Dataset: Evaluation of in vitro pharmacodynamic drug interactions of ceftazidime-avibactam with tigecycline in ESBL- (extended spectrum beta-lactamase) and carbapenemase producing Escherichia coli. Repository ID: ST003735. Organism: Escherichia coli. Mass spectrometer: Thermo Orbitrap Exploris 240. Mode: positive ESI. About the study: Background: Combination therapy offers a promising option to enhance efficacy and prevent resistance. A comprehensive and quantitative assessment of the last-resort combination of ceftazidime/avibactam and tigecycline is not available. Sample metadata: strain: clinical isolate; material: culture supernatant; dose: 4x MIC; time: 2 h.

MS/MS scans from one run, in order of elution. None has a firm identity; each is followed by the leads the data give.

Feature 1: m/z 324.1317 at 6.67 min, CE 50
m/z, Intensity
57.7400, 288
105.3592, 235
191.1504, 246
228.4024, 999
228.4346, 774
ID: Ion formula C13H23KN3O4+; adduct and structure open. This ion alone may not settle the call. Some main peaks are unassigned, so the spectrum may be mixed.

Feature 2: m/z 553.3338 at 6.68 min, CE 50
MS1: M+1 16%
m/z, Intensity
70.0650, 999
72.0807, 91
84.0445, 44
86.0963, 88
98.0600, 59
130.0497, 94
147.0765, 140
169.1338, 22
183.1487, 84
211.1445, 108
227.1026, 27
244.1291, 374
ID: Tentatively CC(C)CC(N)C(=O)N1CCCC1C(=O)NC(C(=O)N1CCCC1C(=O)NC(CCC(N)=O)C(=O)O)C(C)C or a related isomer (C26H44N6O7, [M+H]+). Estimated probability 0.53.
Peaks: 70.0650 = C4H8N+ | 72.0807 = C4H10N+ | 84.0445 = C4H6NO+ | 86.0963 = C5H12N+ | 98.0600 = C5H8NO+ | 130.0497 = C5H8NO3+ | 147.0765 = C5H11N2O3+ | 183.1487 = C10H19N2O+ | 211.1445 = C11H19N2O2+ | 244.1291 = C10H18N3O4+
Candidates for C26H44N6O7 [M+H]+, with the chance of each: CC(C)CC(N)C(=O)N1CCCC1C(=O)NC(C(=O)N1CCCC1C(=O)NC(CCC(N)=O)C(=O)O)C(C)C (0.53) | not listed (0.47)

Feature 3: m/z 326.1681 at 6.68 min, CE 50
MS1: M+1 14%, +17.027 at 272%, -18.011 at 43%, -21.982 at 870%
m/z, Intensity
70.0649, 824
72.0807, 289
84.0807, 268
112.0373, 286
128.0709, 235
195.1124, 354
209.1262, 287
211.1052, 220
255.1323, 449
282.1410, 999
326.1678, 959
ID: Ion C13H25N3NaO5+, likely [M+Na]+ of C13H25N3O5; structure open. Estimated probability 0.82.
Peaks: 70.0649 = C4H8N+ | 72.0807 = C4H10N+ | 84.0807 = C5H10N+ | 112.0373 = C3H7NNaO2+ | 128.0709 = C6H10NO2+ | 195.1124 = C10H15N2O2+ | 209.1262 = C9H18N2NaO2+ | 211.1052 = C8H16N2NaO3+ | 255.1323 = C10H20N2NaO4+ loss of C3H5NO | 326.1678 = C13H25N3NaO5+ (precursor)
